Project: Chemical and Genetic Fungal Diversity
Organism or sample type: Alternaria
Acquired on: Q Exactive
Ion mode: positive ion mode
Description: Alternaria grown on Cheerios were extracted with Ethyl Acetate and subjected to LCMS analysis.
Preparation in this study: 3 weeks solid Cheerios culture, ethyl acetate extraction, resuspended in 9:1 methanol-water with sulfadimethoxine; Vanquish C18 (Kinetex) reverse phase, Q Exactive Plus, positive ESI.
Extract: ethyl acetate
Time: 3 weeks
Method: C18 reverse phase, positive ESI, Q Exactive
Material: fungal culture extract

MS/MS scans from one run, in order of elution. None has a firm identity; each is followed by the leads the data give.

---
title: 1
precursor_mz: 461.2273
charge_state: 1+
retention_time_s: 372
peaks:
  - [126.0546, 27, "C6H8NO2+"]
  - [138.0546, 32, "C7H8NO2+"]
  - [152.0339, 67, "C7H6NO3+"]
  - [152.0701, 62, "C8H10NO2+"]
  - [163.1478, 42, "C12H19+"]
  - [178.0495, 100, "C9H8NO3+"]
  - [196.0600, 58, "C9H10NO4+"]
  - [298.1792, 34, "C19H24NO2+"]
  - [358.2002, 28, "C21H28NO4+"]
  - [406.0808, 58]
-> Ion formula probably C24H33N2O7+.

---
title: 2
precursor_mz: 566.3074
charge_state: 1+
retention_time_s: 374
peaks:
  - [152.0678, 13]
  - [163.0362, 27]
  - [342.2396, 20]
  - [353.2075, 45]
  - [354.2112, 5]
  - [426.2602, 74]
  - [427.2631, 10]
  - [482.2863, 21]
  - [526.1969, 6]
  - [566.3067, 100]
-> Tentative formulas, best first: C31H45NNaO7+, score 0.28. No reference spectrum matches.

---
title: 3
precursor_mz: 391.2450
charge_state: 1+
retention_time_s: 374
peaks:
  - [57.0700, 8, "C4H9+"]
  - [71.0854, 10, "C5H11+"]
  - [132.0653, 4]
  - [149.0230, 60, "C8H5O3+"]
  - [167.0335, 7, "C8H7O4+"]
  - [177.0878, 5, "C9H14NaO2+"]
  - [336.0031, 12]
  - [345.0157, 8]
  - [350.0546, 6]
  - [391.2445, 100, "C21H36NaO5+ (precursor)"]
-> Ion formula probably C21H36NaO5+.

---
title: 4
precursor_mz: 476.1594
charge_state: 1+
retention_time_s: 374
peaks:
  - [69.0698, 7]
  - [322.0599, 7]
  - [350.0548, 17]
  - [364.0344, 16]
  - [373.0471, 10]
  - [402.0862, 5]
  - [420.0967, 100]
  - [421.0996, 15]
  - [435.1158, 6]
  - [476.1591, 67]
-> Mass differences fit C4H8 to 420.0967. By mass alone: 69.0698 C5H9+. Tentative formulas, best first: C29H22N3O4+, score 0.09. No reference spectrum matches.

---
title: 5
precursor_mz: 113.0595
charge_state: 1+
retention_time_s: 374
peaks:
  - [67.0542, 3, "C5H7+"]
  - [68.0494, 3]
  - [69.0334, 70, "C4H5O+"]
  - [69.0698, 4, "C5H9+"]
  - [70.0286, 4]
  - [70.0650, 7]
  - [79.0541, 5]
  - [96.0078, 3]
  - [96.0805, 10]
  - [113.0594, 100, "C6H9O2+ (precursor)"]
-> Tentatively (Hydroxyethyl)methacrylate, C=C(C)C(=O)OCCO (C6H10O3, [M+H-H2O]+).
Ranked candidates for C6H10O3 [M+H-H2O]+: (Hydroxyethyl)methacrylate, C=C(C)C(=O)OCCO: 0.67; other: 0.33

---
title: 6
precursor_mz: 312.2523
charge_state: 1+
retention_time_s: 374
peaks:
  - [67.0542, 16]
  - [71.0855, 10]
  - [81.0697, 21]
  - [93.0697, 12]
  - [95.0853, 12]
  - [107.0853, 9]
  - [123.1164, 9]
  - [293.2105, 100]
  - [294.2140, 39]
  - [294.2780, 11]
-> Ion C18H34NO3+, likely [M+NH4]+ of C18H30O3; structure open. Much of the strong signal is not assigned to this ion.

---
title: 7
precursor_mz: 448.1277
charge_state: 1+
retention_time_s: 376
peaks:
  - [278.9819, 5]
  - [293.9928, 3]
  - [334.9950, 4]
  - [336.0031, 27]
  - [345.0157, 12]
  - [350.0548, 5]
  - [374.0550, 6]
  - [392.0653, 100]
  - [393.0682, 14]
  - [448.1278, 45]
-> Likely metal adduct ion.

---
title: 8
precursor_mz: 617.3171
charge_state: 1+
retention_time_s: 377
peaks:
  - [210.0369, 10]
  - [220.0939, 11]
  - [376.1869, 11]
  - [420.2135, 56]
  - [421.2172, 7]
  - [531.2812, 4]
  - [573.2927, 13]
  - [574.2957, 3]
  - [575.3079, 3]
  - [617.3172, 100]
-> Tentative formulas, best first: C29H50N2O10P+, score 0.12. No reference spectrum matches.

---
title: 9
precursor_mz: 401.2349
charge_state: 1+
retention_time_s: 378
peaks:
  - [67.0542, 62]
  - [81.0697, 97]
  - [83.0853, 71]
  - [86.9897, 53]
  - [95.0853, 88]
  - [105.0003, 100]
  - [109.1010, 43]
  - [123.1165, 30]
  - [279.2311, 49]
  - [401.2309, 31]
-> Tentative formulas, best first: C21H37O5S+, score 0.89. If right, neutral C21H36O5S, [M+H]+. If C21H37O5S+: peaks explained: 279.2311 C18H31O2+, 123.1165 C9H15+, 109.1010 C8H13+, 105.0003 C3H5O2S+, 95.0853 C7H11+, 86.9897 C3H3OS+, 83.0853 C6H11+, 81.0697 C6H9+, 67.0542 C5H7+. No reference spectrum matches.

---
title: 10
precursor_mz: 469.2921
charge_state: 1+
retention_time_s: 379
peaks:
  - [97.0646, 35, "C6H9O+"]
  - [109.0645, 12, "C7H9O+"]
  - [109.1009, 19, "C8H13+"]
  - [173.1318, 12, "C13H17+"]
  - [201.0905, 27, "C13H13O2+"]
  - [203.1061, 52, "C13H15O2+"]
  - [269.1890, 15, "C19H25O+"]
  - [353.2460, 16, "C24H33O2+"]
  - [429.2983, 100, "C27H41O4+"]
  - [469.2926, 51, "C27H42NaO5+ (precursor)"]
-> Ion formula probably C27H42NaO5+. Another ion of the same compound would help confirm this.

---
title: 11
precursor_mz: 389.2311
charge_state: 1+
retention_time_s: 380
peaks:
  - [95.0489, 15, "C6H7O+"]
  - [109.1009, 100, "C8H13+"]
  - [119.0852, 14, "C9H11+"]
  - [123.0437, 15, "C7H7O2+"]
  - [141.0543, 19, "C7H9O3+"]
  - [145.1008, 14, "C11H13+"]
  - [147.1165, 19, "C11H15+"]
  - [189.1633, 17, "C14H21+"]
  - [311.1996, 18, "C21H27O2+"]
  - [329.2101, 54, "C21H29O3+"]
-> Ion C23H33O5+, likely [M+H]+ of C23H32O5; structure open. Likely class: Prenol lipids.
Ranked candidates for C23H32O5 [M+H]+: Tricycloalternarene b, CC(=O)OCC(C)=CCCC(C)C1=CCC2(C)OC3=C(CC12)C(=O)C(O)CC3: 0.11; CC(=O)OC(C)(C)C=CCC(C)C1=CCC2(C)OC3=C(CC12)C(=O)C(O)CC3 (in silico): 0.04; CC(=O)OCC(C)=CCCC(C)C1=CCC2(C)OC3=C(CC12)C(=O)CCC3O (in silico): 0.04; other: 0.81

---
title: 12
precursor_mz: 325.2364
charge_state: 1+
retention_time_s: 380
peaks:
  - [62.0601, 100]
  - [71.0854, 53, "C5H11+"]
  - [81.0697, 39, "C6H9+"]
  - [83.0853, 51, "C6H11+"]
  - [95.0853, 31, "C7H11+"]
  - [99.0802, 60, "C6H11O+"]
  - [111.0801, 34, "C7H11O+"]
  - [133.1008, 31, "C10H13+"]
  - [189.1116, 33, "C9H17O4+"]
  - [275.1997, 52, "C18H27O2+"]
-> Ion C19H33O4+, likely [M+H]+ of C19H32O4; structure open. Likely class: Fatty Acyls.

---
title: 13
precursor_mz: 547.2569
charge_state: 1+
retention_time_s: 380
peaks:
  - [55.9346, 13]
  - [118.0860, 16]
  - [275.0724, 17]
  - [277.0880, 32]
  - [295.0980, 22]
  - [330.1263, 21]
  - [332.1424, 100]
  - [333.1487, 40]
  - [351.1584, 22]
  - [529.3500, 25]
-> Tentative formulas, best first: C35H35N2O4+, score 0.56; C27H39N4O6S+, score 0.09. If right, neutral C35H34N2O4, [M+H]+. If C35H35N2O4+: fragments: 351.1584 C22H23O4+, 332.1424 C25H18N+, 330.1263 C25H16N+, 118.0860 C5H12NO2+. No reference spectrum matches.

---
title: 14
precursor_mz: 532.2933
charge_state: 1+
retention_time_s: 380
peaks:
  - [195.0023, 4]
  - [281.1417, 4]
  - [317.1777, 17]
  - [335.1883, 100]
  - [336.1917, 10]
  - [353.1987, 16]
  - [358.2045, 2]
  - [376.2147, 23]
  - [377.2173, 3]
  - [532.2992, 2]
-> Tentative formulas, best first: C26H46NO8S+, score 0.18. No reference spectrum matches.

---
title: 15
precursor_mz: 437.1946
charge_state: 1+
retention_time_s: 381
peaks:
  - [69.0698, 100, "C5H9+"]
  - [93.0697, 9, "C7H9+"]
  - [95.0489, 7, "C6H7O+"]
  - [107.0489, 48, "C7H7O+"]
  - [121.0645, 20, "C8H9O+"]
  - [121.1009, 7, "C9H13+"]
  - [163.1113, 32, "C11H15O+"]
  - [275.0908, 13, "C15H15O5+"]
  - [365.1736, 8, "C23H25O4+"]
  - [437.1944, 57, "C26H29O6+ (precursor)"]
-> Ion formula probably C26H29O6+.

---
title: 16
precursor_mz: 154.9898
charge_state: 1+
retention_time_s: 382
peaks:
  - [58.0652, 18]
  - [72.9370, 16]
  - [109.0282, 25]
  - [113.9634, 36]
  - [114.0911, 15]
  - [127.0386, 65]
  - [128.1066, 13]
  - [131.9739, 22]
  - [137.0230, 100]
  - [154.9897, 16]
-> Likely iron adduct ion: FeC4H7N2O+. A better scan would help confirm this.

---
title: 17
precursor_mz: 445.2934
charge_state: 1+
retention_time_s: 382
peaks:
  - [60.0445, 19]
  - [119.0852, 16, "C9H11+"]
  - [214.1065, 14]
  - [253.1945, 28, "C19H25+"]
  - [271.2049, 47, "C19H27O+"]
  - [334.0078, 24]
  - [390.0700, 100]
  - [409.2718, 45, "C27H37O3+"]
  - [427.2819, 42, "C27H39O4+"]
  - [445.2921, 44, "C27H41O5+ (precursor)"]
-> Ion C27H41O5+, likely [M+H]+ of C27H40O5; structure open.

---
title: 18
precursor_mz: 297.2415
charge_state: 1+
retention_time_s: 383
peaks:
  - [67.0542, 40, "C5H7+"]
  - [81.0697, 100, "C6H9+"]
  - [83.0853, 13, "C6H11+"]
  - [95.0853, 99, "C7H11+"]
  - [97.1010, 13, "C7H13+"]
  - [99.0802, 35, "C6H11O+"]
  - [109.1010, 54, "C8H13+"]
  - [121.1009, 14, "C9H13+"]
  - [123.1165, 25, "C9H15+"]
  - [279.2312, 34, "C18H31O2+"]
-> A weak lead: FA 18:1;O2, C18H34O4, [M+H-H2O]+.

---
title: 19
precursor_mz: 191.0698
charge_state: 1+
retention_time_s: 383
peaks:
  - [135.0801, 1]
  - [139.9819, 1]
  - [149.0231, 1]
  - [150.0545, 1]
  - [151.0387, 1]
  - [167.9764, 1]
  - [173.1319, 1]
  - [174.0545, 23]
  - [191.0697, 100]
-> Ion formula probably C11H11O3+. A better scan would help confirm this.

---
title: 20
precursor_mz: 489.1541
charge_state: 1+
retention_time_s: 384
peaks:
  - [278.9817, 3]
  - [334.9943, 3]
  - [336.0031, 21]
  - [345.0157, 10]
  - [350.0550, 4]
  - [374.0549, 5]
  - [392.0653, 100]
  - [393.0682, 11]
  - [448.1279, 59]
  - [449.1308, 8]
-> Formula: undetermined. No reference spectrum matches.

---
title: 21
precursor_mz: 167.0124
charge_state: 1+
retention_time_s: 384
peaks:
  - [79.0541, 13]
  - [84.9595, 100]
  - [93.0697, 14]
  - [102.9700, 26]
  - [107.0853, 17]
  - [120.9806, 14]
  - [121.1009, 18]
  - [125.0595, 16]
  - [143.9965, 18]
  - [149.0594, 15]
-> Likely inorganic or metal-containing ion. A better scan would help confirm this.

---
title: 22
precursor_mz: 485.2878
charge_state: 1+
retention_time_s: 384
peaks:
  - [97.0646, 28, "C6H9O+"]
  - [217.1581, 37, "C15H21O+"]
  - [311.1997, 99, "C21H27O2+"]
  - [339.1944, 38, "C22H27O3+"]
  - [389.2461, 26, "C27H33O2+"]
  - [407.2569, 100, "C27H35O3+"]
  - [425.2684, 25, "C27H37O4+"]
  - [443.2781, 29, "C27H39O5+"]
  - [467.2762, 21]
  - [485.2862, 80, "C29H41O6+ (precursor)"]
-> Ion formula probably C29H41O6+.

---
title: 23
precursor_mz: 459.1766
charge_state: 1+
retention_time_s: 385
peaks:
  - [69.0698, 2]
  - [295.0575, 1]
  - [296.0646, 100, "C15H13NaO5+•"]
  - [297.0690, 11]
  - [459.1767, 13, "C26H28NaO6+ (precursor)"]
-> Ion C26H28NaO6+, likely [M+Na]+ of C26H28O6; structure open.

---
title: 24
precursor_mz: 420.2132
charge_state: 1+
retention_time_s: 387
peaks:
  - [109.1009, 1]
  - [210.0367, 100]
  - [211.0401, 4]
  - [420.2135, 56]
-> Ion formula probably C24H31NNaO4+. May be an in-source fragment. Much of the strong signal is not assigned to this ion.

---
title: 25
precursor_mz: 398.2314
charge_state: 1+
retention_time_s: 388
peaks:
  - [84.0442, 23, "C4H6NO+"]
  - [102.0547, 24, "C4H8NO2+"]
  - [152.0338, 48, "C7H6NO3+"]
  - [159.1163, 12, "C12H15+"]
  - [170.0443, 21, "C7H8NO4+"]
  - [173.1320, 26, "C13H17+"]
  - [188.0549, 100]
  - [201.1633, 14, "C15H21+"]
  - [229.1944, 30, "C17H25+"]
  - [398.2308, 15, "C24H32NO4+ (precursor)"]
-> Ion C24H32NO4+, likely [M+H]+ of C24H31NO4; structure open. Likely class: Pyrrolines.
Ranked candidates for C24H31NO4 [M+H]+: Altercrasin E, CC=CC1C=C2C=CC3CC(C)CCC3C2(C)C(=O)C12C(=O)NC(C(C)O)C2=O: 0.15; CC=CC=CC1C=CC2CC(C)C=CC2C1(C)C(O)=C1C(=O)NC(C(C)O)C1=O (in silico): 0.10; other: 0.75

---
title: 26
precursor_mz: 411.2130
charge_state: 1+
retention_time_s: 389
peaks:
  - [105.0696, 9, "C8H9+"]
  - [147.1165, 10, "C11H15+"]
  - [163.0361, 19, "C7H8NaO3+"]
  - [170.1171, 8]
  - [182.1172, 29]
  - [213.1634, 7, "C16H21+"]
  - [214.1068, 47]
  - [271.1661, 58, "C16H24NaO2+"]
  - [394.2728, 12]
  - [411.2129, 100, "C23H32NaO5+ (precursor)"]
-> Ion formula probably C23H32NaO5+.

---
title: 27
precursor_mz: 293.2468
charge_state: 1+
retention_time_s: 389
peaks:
  - [67.0542, 58, "C5H7+"]
  - [81.0697, 75, "C6H9+"]
  - [93.0697, 70, "C7H9+"]
  - [95.0853, 69, "C7H11+"]
  - [107.0852, 64, "C8H11+"]
  - [121.1008, 74, "C9H13+"]
  - [149.0957, 63, "C10H13O+"]
  - [219.2101, 53, "C16H27+"]
  - [257.0801, 100]
  - [261.2206, 54, "C18H29O+"]
-> The ion is C19H33O2+.

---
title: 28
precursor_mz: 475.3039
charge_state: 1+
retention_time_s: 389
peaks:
  - [69.0698, 80, "C5H9+"]
  - [83.0853, 36, "C6H11+"]
  - [95.0853, 37, "C7H11+"]
  - [107.0853, 71, "C8H11+"]
  - [121.1008, 34, "C9H13+"]
  - [147.1164, 41, "C11H15+"]
  - [378.0496, 100]
  - [420.0967, 35]
  - [434.1120, 85]
  - [475.3053, 90, "C28H43O6+ (precursor)"]
-> The ion is C28H43O6+.

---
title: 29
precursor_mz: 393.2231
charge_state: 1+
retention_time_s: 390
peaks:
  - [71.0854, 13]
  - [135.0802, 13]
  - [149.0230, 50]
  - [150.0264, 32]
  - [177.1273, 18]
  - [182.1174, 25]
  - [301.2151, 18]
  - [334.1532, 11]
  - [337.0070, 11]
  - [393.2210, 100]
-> By mass alone: 135.0802 C9H11O+, 71.0854 C5H11+. Formula: undetermined. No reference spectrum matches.

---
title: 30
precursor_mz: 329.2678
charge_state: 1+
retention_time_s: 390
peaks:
  - [67.0542, 32, "C5H7+"]
  - [81.0697, 47, "C6H9+"]
  - [95.0853, 42, "C7H11+"]
  - [107.0853, 24, "C8H11+"]
  - [109.1010, 100, "C8H13+"]
  - [123.0438, 25, "C7H7O2+"]
  - [133.1009, 22, "C10H13+"]
  - [147.1165, 27, "C11H15+"]
  - [188.0550, 22]
  - [279.2311, 29, "C18H31O2+"]
-> A weak lead: FA 19:1;O2, C19H36O4, [M+H]+.

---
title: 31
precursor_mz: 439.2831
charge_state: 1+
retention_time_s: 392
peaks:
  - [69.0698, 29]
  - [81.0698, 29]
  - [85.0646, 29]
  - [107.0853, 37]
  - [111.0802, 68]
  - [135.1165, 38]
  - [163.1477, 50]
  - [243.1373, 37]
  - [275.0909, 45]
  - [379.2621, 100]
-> Mass differences fit C2H4O2 to 379.2621. Tentative formulas, best first: C28H39O4+, score 0.82. If C28H39O4+: peaks explained: 379.2621 C26H35O2+, 243.1373 C16H19O2+, 163.1477 C12H19+, 135.1165 C10H15+, 111.0802 C7H11O+, 107.0853 C8H11+, 85.0646 C5H9O+, 81.0698 C6H9+, 69.0698 C5H9+. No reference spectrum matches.

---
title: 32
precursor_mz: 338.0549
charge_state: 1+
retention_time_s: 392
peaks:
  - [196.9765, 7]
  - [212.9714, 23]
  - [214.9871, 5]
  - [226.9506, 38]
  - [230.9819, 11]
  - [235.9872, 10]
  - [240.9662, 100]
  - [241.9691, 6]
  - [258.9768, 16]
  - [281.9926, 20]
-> Likely inorganic or metal-containing ion.

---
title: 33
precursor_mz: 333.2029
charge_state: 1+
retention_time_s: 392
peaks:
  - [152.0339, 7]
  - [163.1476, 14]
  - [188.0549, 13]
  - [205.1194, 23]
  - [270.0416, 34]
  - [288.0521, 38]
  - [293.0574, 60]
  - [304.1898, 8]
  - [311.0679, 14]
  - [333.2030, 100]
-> Ion formula probably C18H30NaO4+. A better scan would help confirm this.

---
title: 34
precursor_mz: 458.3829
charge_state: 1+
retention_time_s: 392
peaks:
  - [60.0445, 100, "C2H6NO+"]
  - [95.0853, 9, "C7H11+"]
  - [173.0956, 7, "C12H13O+"]
  - [184.1328, 13, "C10H18NO2+"]
  - [191.1062, 29, "C12H15O2+"]
  - [202.1433, 65, "C10H20NO3+"]
  - [282.2784, 39, "C18H36NO+"]
  - [296.0646, 11]
  - [300.2888, 49, "C18H38NO2+"]
  - [458.3828, 75, "C26H52NO5+ (precursor)"]
-> A weak lead: Cer 26:0;O5, C26H53NO6, [M+H-H2O]+.
